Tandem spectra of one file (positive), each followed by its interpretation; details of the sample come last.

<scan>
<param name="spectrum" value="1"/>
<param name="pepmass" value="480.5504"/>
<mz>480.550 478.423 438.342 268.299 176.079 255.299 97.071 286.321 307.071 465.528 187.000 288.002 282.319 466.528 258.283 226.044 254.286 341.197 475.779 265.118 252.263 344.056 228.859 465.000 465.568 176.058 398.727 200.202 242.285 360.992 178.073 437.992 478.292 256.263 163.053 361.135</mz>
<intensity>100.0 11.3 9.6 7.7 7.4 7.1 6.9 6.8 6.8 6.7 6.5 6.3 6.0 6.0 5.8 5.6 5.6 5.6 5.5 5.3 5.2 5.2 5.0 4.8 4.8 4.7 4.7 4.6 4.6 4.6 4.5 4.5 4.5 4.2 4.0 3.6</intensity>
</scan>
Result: Tentative composition C33H70N+. This scan alone may not settle the call. It comes off at 12.5 min.

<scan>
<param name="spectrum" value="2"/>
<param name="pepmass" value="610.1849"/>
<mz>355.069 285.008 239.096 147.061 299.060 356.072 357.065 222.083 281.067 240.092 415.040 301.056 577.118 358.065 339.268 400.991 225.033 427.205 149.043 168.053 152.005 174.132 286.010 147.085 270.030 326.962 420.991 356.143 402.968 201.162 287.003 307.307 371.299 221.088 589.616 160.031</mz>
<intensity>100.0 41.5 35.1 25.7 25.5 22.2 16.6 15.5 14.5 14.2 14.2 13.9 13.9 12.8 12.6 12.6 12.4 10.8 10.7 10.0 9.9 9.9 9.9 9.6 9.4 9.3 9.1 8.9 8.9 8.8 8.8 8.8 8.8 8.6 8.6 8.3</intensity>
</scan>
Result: Likely siloxane background ion. This scan alone may not settle the call. It comes off at 12.6 min.

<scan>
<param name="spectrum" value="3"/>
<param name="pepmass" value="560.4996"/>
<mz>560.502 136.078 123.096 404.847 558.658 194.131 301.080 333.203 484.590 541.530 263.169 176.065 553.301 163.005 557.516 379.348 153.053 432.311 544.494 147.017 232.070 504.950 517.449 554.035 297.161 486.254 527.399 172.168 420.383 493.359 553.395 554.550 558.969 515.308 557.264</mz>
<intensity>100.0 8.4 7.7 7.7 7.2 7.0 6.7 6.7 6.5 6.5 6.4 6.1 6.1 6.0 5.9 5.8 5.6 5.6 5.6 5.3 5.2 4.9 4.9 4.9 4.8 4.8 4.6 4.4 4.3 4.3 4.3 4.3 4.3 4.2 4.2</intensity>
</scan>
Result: Composition C34H67NNaO3+; not identified further. Another ion of the same compound would help confirm this. It comes off at 12.6 min.

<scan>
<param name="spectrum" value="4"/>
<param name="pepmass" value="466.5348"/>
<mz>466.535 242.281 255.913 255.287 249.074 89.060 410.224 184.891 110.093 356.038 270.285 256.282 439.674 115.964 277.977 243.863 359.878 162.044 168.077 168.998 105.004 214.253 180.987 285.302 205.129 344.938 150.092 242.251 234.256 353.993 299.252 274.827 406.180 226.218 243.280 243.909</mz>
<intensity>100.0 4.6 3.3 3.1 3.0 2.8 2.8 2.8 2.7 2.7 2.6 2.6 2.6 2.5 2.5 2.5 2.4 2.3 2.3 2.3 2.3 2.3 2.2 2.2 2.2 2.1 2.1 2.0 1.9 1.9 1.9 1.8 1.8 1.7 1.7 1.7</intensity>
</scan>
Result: Tentative composition C32H68N+. It comes off at 12.7 min.

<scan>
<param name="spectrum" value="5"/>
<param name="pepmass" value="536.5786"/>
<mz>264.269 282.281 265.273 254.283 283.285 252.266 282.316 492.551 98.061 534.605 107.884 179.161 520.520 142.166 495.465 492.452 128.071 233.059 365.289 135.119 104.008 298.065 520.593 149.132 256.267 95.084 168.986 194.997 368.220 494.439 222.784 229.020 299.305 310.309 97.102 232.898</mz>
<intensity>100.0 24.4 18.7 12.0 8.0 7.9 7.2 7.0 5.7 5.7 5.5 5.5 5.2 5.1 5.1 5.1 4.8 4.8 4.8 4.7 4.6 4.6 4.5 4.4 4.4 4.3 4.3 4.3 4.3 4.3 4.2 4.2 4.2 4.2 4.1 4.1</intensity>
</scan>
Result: Tentative composition C36H74NO+. This scan alone may not settle the call. It comes off at 12.7 min.
Peak assignments: 492.551 C34H70N+ loss of C2H4O; 310.309 C20H40NO+; 282.316 C19H40N+; 264.269 C18H34N+; 254.283 C17H36N+; 252.266 C17H34N+; 149.132 C11H17+
Structure candidates for C36H73NO [M+H]+, most likely first: N-octadecyloctadecanamide, CCCCCCCCCCCCCCCCCCNC(=O)CCCCCCCCCCCCCCCCC, p=0.24; 16-methyl-N-(16-methylheptadecyl)heptadecanamide, CC(C)CCCCCCCCCCCCCCCNC(=O)CCCCCCCCCCCCCCC(C)C, p=0.12; not listed, p=0.64

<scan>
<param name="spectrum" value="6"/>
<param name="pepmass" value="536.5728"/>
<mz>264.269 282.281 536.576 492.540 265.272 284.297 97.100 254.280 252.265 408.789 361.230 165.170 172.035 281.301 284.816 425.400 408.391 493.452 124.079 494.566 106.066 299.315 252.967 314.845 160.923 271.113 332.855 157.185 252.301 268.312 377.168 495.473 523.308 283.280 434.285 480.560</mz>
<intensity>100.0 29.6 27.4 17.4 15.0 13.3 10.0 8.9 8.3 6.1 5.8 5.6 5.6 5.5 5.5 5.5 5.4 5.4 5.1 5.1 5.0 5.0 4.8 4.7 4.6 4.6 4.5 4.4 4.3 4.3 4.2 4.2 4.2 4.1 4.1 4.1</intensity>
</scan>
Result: Tentative composition C36H74NO+. This scan alone may not settle the call. It comes off at 12.7 min.
Peak assignments: 536.576 precursor; 494.566 C34H72N+ loss of C2H2O; 264.269 C18H34N+; 97.100 C7H13+
Structure candidates for C36H73NO [M+H]+, most likely first: N-octadecyloctadecanamide, CCCCCCCCCCCCCCCCCCNC(=O)CCCCCCCCCCCCCCCCC, p=0.28; 16-methyl-N-(16-methylheptadecyl)heptadecanamide, CC(C)CCCCCCCCCCCCCCCNC(=O)CCCCCCCCCCCCCCC(C)C, p=0.13; not listed, p=0.59

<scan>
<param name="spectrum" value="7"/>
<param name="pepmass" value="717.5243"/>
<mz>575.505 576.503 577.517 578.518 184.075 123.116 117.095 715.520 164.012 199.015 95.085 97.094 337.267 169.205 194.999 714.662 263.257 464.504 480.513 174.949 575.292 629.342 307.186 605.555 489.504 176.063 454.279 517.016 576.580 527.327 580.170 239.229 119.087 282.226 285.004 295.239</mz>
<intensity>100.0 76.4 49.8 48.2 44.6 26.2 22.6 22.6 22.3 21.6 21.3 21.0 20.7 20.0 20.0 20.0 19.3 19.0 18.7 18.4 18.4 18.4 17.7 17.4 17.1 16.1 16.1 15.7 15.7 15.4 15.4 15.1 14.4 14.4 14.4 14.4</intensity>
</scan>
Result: Tentative composition C39H75NO8P+. The selected precursor is its M+1 isotope peak. It comes off at 12.8 min.

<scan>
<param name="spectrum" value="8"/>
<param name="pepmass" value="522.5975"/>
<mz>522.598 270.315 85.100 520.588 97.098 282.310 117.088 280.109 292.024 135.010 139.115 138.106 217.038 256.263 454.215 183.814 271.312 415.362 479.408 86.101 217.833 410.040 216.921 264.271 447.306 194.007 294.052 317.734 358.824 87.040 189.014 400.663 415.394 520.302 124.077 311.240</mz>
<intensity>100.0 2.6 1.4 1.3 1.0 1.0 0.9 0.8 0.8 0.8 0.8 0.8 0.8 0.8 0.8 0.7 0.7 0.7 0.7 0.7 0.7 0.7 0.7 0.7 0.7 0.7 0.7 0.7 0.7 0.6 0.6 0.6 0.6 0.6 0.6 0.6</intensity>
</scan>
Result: Tentative composition C36H76N+. It comes off at 12.9 min.

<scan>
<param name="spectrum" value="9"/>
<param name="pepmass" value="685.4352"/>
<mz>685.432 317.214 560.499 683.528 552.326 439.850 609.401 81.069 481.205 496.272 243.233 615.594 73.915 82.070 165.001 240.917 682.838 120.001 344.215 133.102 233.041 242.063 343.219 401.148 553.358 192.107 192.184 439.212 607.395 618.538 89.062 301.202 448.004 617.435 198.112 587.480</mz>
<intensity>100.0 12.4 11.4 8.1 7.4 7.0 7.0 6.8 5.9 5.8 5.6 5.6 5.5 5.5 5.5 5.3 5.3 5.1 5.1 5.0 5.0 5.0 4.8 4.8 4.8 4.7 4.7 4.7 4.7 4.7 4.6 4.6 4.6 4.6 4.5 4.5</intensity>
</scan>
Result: Composition C42H63NaO4P+; not identified further. Another ion of the same compound would help confirm this. It comes off at 12.9 min.

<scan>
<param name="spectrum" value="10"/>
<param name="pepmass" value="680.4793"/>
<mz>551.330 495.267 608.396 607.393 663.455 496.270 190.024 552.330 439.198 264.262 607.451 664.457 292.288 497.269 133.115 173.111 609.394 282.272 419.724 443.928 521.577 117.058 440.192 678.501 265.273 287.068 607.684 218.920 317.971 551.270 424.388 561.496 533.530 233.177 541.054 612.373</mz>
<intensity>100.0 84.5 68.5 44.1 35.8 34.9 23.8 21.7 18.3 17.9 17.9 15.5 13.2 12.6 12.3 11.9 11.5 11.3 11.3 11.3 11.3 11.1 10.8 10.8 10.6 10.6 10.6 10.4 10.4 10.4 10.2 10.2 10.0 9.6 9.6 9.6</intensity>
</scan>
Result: [M+NH4]+ of C42H63O4P; a weak lead is Tris(2,4-di-tert-butylphenyl)phosphate, CC(C)(C)c1ccc(OP(=O)(Oc2ccc(C(C)(C)C)cc2C(C)(C)C)Oc2ccc(C(C)(C)C)cc2C(C)(C)C)c(C(C)(C)C)c1 or something close to it. It comes off at 12.9 min.
Peak assignments: 663.455 C42H64O4P+ loss of NH3; 607.393 C38H56O4P+ loss of C4H11N; 551.330 C34H48O4P+ loss of C8H19N; 495.267 C30H40O4P+ loss of C12H27N; 439.198 C26H32O4P+
Structure candidates for C42H63O4P [M+NH4]+, most likely first: Tris(2,4-di-tert-butylphenyl)phosphate, CC(C)(C)c1ccc(OP(=O)(Oc2ccc(C(C)(C)C)cc2C(C)(C)C)Oc2ccc(C(C)(C)C)cc2C(C)(C)C)c(C(C)(C)C)c1, p=0.43; tris(2,5-ditert-butylphenyl) phosphate, CC(C)(C)c1ccc(C(C)(C)C)c(OP(=O)(Oc2cc(C(C)(C)C)ccc2C(C)(C)C)Oc2cc(C(C)(C)C)ccc2C(C)(C)C)c1, p=0.06; not listed, p=0.51

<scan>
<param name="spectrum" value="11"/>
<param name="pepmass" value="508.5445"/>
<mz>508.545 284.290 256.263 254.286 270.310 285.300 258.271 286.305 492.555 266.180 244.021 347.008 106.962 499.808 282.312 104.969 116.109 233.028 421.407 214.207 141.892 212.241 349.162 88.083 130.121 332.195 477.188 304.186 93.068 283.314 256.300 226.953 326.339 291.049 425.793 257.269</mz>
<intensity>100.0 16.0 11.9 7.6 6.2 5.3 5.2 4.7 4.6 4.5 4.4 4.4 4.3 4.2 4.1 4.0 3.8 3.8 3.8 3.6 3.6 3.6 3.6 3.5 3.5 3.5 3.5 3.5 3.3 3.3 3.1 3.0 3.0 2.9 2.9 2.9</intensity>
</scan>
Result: Tentative composition C34H70NO+. It comes off at 13.0 min.

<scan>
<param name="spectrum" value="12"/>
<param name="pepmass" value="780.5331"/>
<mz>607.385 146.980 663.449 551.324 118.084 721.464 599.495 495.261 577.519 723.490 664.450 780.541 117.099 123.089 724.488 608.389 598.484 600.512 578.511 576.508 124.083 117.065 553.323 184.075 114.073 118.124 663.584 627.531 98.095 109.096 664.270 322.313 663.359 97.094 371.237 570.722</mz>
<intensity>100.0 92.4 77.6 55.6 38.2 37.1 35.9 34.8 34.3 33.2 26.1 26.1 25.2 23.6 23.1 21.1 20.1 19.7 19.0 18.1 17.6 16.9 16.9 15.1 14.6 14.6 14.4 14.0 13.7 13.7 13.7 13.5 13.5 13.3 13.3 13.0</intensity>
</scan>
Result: Small ions: 98.095 C6H12N+. No confident formula. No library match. It comes off at 13.0 min.

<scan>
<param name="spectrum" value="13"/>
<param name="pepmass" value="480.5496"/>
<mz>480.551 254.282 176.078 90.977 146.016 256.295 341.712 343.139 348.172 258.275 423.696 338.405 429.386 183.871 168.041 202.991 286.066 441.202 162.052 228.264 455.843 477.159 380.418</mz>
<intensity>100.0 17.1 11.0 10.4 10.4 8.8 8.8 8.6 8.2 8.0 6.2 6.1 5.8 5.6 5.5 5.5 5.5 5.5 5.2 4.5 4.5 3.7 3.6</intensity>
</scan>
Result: Tentative composition C33H70N+. It comes off at 13.1 min.

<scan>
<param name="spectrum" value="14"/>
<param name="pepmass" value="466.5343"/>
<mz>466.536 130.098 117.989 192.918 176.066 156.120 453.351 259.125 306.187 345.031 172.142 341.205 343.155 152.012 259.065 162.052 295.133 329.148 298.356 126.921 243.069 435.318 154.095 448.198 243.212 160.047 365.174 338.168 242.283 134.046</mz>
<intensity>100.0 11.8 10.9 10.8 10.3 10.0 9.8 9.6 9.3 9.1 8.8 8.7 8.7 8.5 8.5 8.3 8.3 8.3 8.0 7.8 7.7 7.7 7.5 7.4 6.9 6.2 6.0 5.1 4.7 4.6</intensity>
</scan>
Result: Tentative composition C32H68N+. This scan alone may not settle the call. It comes off at 13.2 min.

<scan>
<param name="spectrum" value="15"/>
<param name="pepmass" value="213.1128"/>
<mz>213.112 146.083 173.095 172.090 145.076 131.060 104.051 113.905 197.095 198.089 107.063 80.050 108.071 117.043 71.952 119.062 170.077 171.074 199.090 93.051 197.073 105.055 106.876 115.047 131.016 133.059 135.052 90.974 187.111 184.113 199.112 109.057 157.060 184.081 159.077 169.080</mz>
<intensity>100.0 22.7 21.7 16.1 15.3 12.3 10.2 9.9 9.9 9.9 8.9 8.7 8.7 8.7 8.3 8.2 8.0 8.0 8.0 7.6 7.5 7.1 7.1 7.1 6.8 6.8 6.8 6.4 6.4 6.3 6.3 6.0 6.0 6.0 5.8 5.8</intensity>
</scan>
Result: Small ions: 105.055 C4H9O3+, 80.050 C5H6N+. No confident formula. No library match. It comes off at 13.2 min.

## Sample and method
Study organism: Homo sapiens
MS platform: maXis
Study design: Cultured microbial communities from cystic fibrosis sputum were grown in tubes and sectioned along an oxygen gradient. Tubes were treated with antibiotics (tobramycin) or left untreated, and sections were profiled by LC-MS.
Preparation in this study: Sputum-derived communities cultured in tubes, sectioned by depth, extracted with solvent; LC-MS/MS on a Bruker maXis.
Treatment: tobramycin
Material: sputum culture section
Study: 3D WinCF Tubes
